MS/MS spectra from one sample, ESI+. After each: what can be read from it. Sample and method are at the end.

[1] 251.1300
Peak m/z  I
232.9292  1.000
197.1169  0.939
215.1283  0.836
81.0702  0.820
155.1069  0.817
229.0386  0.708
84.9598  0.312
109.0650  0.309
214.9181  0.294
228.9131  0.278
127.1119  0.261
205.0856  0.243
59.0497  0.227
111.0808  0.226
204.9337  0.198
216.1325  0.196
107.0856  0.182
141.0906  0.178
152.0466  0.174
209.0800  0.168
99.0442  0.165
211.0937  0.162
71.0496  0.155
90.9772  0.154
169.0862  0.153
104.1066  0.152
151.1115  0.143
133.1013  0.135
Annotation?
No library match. Formula: undetermined. By mass alone: 133.1013 C10H13+, 107.0856 C8H11+, 81.0702 C6H9+, 59.0497 C3H7O+. It comes off at 1.2 min.

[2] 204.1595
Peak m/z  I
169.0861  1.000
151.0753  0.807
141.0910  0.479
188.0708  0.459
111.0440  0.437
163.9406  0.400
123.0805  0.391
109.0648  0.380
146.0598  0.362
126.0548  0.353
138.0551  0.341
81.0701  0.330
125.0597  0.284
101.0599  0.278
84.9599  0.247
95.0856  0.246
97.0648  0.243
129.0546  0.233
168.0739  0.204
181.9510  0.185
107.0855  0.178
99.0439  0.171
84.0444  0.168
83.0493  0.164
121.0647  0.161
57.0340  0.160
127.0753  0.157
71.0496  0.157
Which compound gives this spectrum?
Tentative composition C10H22NO3+. Some main peaks are unassigned, so the spectrum may be mixed. It comes off at 1.1 min.

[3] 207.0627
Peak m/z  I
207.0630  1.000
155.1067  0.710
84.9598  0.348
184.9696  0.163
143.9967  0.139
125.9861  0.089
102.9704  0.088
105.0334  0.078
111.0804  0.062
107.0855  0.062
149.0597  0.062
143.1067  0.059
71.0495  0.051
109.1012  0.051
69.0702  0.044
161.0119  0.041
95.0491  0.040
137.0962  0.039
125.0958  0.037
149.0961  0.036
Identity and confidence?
Ion formula C9H12NaO4+; adduct and structure open. This ion alone may not settle the call. Some main peaks are unassigned, so the spectrum may be mixed. It comes off at 1.1 min.

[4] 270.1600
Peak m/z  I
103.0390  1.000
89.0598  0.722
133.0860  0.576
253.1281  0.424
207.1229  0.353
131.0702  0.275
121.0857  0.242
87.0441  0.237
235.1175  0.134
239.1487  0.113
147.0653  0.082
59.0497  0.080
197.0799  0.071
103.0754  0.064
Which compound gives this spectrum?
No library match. Formula: undetermined. By mass alone: 89.0598 C4H9O2+, 59.0497 C3H7O+. It comes off at 1.2 min.

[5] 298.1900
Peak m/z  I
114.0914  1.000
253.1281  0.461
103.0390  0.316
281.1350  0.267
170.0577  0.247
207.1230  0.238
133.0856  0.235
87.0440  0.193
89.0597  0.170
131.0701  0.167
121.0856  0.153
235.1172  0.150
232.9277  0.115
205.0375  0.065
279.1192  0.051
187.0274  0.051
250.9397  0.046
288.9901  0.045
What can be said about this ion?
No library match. Formula: undetermined. By mass alone: 121.0856 C5H13O3+, 89.0597 C4H9O2+, 87.0440 C4H7O2+. It comes off at 1.1 min.

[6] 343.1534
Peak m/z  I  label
163.0755  1.000  C10H11O2+
105.0335  0.695  C7H5O+
183.0996  0.142
164.0785  0.102
181.0497  0.078  C9H9O4+
140.0680  0.053
89.0597  0.047
106.0368  0.045
Identity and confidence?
Tentatively Di(propylene glycol) dibenzoate, CC(COCC(C)OC(=O)c1ccccc1)OC(=O)c1ccccc1 (C20H22O5, [M+H]+). Class: Benzene and substituted derivatives. It comes off at 1.1 min.
Possible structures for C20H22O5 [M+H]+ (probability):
- Di(propylene glycol) dibenzoate, CC(COCC(C)OC(=O)c1ccccc1)OC(=O)c1ccccc1 0.60
- 2-(2-benzoyloxypropoxy)propyl benzoate, CC(COC(=O)c1ccccc1)OCC(C)OC(=O)c1ccccc1 0.11
- 3-(3-benzoyloxypropoxy)propyl benzoate, O=C(OCCCOCCCOC(=O)c1ccccc1)c1ccccc1 0.10
- 2-(1-benzoyloxypropan-2-yloxy)propyl benzoate, CC(COC(=O)c1ccccc1)OC(C)COC(=O)c1ccccc1 0.09
- something else 0.10

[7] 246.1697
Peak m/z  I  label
187.0965  1.000  C9H15O4+ (loss of C3H9N)
246.1698  0.499  C12H24NO4+ (precursor)
217.0753  0.427
199.0644  0.392
124.0871  0.271
99.0441  0.238  C5H7O2+
151.0756  0.228  C9H11O2+ (loss of C3H13NO2)
125.0597  0.159  C7H9O2+
115.0752  0.142  C6H11O2+
188.0996  0.139
211.0961  0.138
127.0755  0.118  C7H11O2+
97.0648  0.115  C6H9O+
165.0912  0.105  C10H13O2+ (loss of C2H11NO2)
84.9598  0.088
95.0492  0.086  C6H7O+
193.0860  0.085
227.0585  0.083
123.0806  0.083  C8H11O+
169.0858  0.080  C9H13O3+ (loss of C3H11NO)
111.0804  0.080  C7H11O+
56.9654  0.074
183.1019  0.068  C10H15O3+ (loss of C2H9NO)
109.0647  0.062  C7H9O+
69.0703  0.062  C5H9+
151.0392  0.043
113.0597  0.041  C6H9O2+
What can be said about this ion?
C12H24NO4+; most likely C12H24NO4 as [M]+. No structure assigned. It comes off at 1.1 min.
Possible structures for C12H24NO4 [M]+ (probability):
- 2-(6-carboxyhexanoyloxy)ethyl-trimethylazanium, C[N+](C)(C)CCOC(=O)CCCCCC(=O)O (in silico) 0.12
- something else 0.88

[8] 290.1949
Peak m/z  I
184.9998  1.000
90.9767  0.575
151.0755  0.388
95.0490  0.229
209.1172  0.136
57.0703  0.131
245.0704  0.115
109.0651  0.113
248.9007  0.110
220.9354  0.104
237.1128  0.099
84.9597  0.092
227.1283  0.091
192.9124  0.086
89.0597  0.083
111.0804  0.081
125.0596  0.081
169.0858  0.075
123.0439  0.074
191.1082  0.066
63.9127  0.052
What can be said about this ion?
Tentative composition C14H28NO5+. A better scan would help confirm this. Some main peaks are unassigned, so the spectrum may be mixed. It comes off at 1.1 min.

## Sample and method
Organism or sample type: Homo sapiens
Acquired on: Q Exactive
Study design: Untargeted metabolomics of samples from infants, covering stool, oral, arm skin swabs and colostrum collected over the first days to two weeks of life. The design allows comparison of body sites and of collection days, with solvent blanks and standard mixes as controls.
Extract: ethanol-water (9:1)
Method: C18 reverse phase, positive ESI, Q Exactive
Material: arm skin swab
Time: day 6
